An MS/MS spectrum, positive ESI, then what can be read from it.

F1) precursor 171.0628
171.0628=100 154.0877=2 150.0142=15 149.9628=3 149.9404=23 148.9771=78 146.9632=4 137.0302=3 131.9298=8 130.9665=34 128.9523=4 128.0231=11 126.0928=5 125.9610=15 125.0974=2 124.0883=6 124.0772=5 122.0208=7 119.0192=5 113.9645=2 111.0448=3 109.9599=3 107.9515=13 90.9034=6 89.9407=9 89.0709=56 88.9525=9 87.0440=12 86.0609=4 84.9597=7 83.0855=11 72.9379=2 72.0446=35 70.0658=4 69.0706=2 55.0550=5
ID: Tentative composition C6H12NaO4+. The call may need more than this one scan. Some main peaks are unassigned, so the spectrum may be mixed. Eluted at 0.6 min.

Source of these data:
Species: Homo sapiens
Mass spectrometer: Q Exactive
Preparation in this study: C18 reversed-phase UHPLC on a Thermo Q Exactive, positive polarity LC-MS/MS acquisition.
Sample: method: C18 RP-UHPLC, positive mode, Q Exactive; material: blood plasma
Title: ONR HumanStudy
MassIVE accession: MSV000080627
